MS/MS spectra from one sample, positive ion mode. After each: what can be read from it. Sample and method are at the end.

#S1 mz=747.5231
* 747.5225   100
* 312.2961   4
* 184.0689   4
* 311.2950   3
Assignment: C38H76NaO12+; most likely C38H76O12 as [M+Na]+. No structure assigned. This scan alone may not settle the call. Confidence 0.73. Retention time: 637 s.
Chance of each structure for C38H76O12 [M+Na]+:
CCCCCCCCCCCCCCCCCC(=O)OCCOCCOCCOCCOCCOCCOCCOCCOCCOCCO: 35%
none of these: 65%
Fragment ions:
m/z 311.2950 C20H39O2+
m/z 747.5225 C38H76NaO12+ (precursor)

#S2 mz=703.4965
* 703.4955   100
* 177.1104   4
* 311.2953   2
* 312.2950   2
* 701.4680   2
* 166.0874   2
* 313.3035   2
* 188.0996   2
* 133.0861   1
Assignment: Ion formula probably C36H72NaO11+. This ion alone may not settle the call. Retention time: 639 s.

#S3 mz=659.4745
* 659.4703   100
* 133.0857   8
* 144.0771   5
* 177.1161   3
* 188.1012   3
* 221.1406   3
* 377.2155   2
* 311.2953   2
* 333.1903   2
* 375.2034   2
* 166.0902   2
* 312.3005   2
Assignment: [M+Na]+ of C34H68O10; a weak lead is CCCCCCCCCCCCCCCCCC(=O)OCCOCCOCCOCCOCCOCCOCCOCCO or something close to it. This scan alone may not settle the call. Confidence 0.54. Retention time: 642 s.
Chance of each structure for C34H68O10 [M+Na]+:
CCCCCCCCCCCCCCCCCC(=O)OCCOCCOCCOCCOCCOCCOCCOCCO: 54%
none of these: 46%
Fragment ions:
m/z 311.2953 C20H39O2+
m/z 659.4703 C34H68NaO10+ (precursor)

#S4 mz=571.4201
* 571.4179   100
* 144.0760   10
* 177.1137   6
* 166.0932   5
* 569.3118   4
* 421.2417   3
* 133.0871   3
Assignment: Composition C30H60NaO8+; not identified further. This ion alone may not settle the call. Retention time: 647 s.

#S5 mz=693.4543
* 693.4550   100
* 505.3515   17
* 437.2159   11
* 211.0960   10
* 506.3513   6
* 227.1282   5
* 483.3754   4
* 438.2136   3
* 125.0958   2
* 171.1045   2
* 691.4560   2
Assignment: Ion formula probably C37H66NaO10+. Retention time: 649 s.
Fragment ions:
m/z 125.0958 C8H13O+
m/z 227.1282 C12H19O4+
m/z 437.2159 C21H34NaO8+
m/z 483.3754 C30H52NaO3+
m/z 693.4550 C37H66NaO10+ (precursor)

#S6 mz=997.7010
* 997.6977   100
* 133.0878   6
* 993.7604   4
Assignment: Ion formula probably C50H102NaO17+. This ion alone may not settle the call. Retention time: 655 s.

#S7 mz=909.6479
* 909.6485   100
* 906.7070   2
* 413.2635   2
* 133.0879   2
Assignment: Ion formula probably C46H94NaO15+. This ion alone may not settle the call. Retention time: 660 s.

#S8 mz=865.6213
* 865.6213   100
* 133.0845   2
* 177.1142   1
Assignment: Ion formula probably C44H90NaO14+. This ion alone may not settle the call. Confidence 0.72. Retention time: 662 s.

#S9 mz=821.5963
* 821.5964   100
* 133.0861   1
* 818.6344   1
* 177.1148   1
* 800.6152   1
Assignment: Ion formula probably C42H86NaO13+. Retention time: 664 s.

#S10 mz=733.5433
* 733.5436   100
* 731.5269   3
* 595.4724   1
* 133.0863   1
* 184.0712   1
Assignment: Ion formula probably C38H78NaO11+. This scan alone may not settle the call. Retention time: 667 s.

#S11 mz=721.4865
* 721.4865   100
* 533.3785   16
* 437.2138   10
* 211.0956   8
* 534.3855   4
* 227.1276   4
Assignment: Ion formula probably C39H70NaO10+. Retention time: 684 s.
Fragment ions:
m/z 437.2138 C21H34NaO8+
m/z 721.4865 C39H70NaO10+ (precursor)

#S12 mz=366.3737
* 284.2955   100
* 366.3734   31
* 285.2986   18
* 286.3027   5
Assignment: [M+H]+ of C24H47NO; a weak lead is N-cyclohexyloctadecanamide, CCCCCCCCCCCCCCCCCC(=O)NC1CCCCC1 or something close to it. Confidence 0.66. Retention time: 695 s.
Chance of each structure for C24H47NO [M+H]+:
N-cyclohexyloctadecanamide, CCCCCCCCCCCCCCCCCC(=O)NC1CCCCC1: 66%
none of these: 34%
Fragment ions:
m/z 284.2955 C18H38NO+
m/z 366.3734 C24H48NO+ (precursor)

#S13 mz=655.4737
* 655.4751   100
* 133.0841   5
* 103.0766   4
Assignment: Ion formula probably C37H67O9+. Retention time: 704 s.
Fragment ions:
m/z 103.0766 C5H11O2+
m/z 655.4751 C37H67O9+ (precursor)

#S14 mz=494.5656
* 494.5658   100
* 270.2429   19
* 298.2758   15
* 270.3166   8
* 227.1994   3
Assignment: Ion formula probably C34H72N+. Retention time: 723 s.

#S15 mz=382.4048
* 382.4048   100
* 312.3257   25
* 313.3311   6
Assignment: [M+H]+ of C25H51NO; probably amylamine-C20:0, CCCCCCCCCCCCCCCCCCCC(=O)NCCCCC or a near isomer. Class: Fatty Acyls. Confidence 0.84. Retention time: 732 s.
Chance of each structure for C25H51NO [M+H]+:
amylamine-C20:0, CCCCCCCCCCCCCCCCCCCC(=O)NCCCCC: 23%
CCCCCCCCCCCCCCCCCCCC(=O)NCC(C)CC (in silico): 5%
CCCCCCCCCCCCCCCCCCCC(=O)NCCC(C)C (in silico): 3%
none of these: 69%
Fragment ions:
m/z 312.3257 C20H42NO+
m/z 382.4048 C25H52NO+ (precursor)

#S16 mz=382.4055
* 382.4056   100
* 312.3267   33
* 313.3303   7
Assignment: [M+H]+ of C25H51NO; probably amylamine-C20:0, CCCCCCCCCCCCCCCCCCCC(=O)NCCCCC or a near isomer. Class: Fatty Acyls. Confidence 0.84. Retention time: 733 s.
Chance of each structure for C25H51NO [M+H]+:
amylamine-C20:0, CCCCCCCCCCCCCCCCCCCC(=O)NCCCCC: 23%
CCCCCCCCCCCCCCCCCCCC(=O)NCC(C)CC (in silico): 5%
CCCCCCCCCCCCCCCCCCCC(=O)NCCC(C)C (in silico): 3%
none of these: 69%
Fragment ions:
m/z 312.3267 C20H42NO+
m/z 382.4056 C25H52NO+ (precursor)

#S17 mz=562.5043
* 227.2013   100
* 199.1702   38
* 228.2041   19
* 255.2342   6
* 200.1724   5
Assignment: [M+NH4]+ of C32H64O6; probably 2-[2-[2-(2-dodecoxyethoxy)ethoxy]ethoxy]ethyl dodecanoate, CCCCCCCCCCCCOCCOCCOCCOCCOC(=O)CCCCCCCCCCC or a near isomer. Confidence 0.79. Retention time: 763 s.
Chance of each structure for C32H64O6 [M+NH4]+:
2-[2-[2-(2-dodecoxyethoxy)ethoxy]ethoxy]ethyl dodecanoate, CCCCCCCCCCCCOCCOCCOCCOCCOC(=O)CCCCCCCCCCC: 79%
none of these: 21%
Fragment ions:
m/z 199.1702 C12H23O2+
m/z 227.2013 C14H27O2+
m/z 255.2342 C16H31O2+

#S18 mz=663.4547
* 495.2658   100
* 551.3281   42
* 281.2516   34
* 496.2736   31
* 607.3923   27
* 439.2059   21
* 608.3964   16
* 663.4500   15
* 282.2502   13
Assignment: [M+H]+ of C42H63O4P, probably Tris(2,4-di-tert-butylphenyl)phosphate, CC(C)(C)c1ccc(OP(=O)(Oc2ccc(C(C)(C)C)cc2C(C)(C)C)Oc2ccc(C(C)(C)C)cc2C(C)(C)C)c(C(C)(C)C)c1. Confidence 0.81. Retention time: 804 s.
Chance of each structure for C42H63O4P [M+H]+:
Tris(2,4-di-tert-butylphenyl)phosphate, CC(C)(C)c1ccc(OP(=O)(Oc2ccc(C(C)(C)C)cc2C(C)(C)C)Oc2ccc(C(C)(C)C)cc2C(C)(C)C)c(C(C)(C)C)c1: 81%
none of these: 19%
Fragment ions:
m/z 439.2059 C26H32O4P+
m/z 495.2658 C30H40O4P+
m/z 551.3281 C34H48O4P+
m/z 607.3923 C38H56O4P+
m/z 663.4500 C42H64O4P+ (precursor)

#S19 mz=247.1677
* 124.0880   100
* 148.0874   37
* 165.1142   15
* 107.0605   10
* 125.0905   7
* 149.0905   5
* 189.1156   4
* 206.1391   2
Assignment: Ion formula probably C12H19N6+. Confidence 0.74. Retention time: 849 s.
Fragment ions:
m/z 107.0605 C6H7N2+
m/z 124.0880 C6H10N3+
m/z 148.0874 C8H10N3+
m/z 165.1142 C8H13N4+

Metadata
Source given for the study: Homo sapiens
Acquired on: maXis
Preparation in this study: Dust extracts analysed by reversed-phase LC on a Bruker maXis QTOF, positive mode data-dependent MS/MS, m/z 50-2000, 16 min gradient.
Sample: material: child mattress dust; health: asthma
Dataset: Mattress Dust
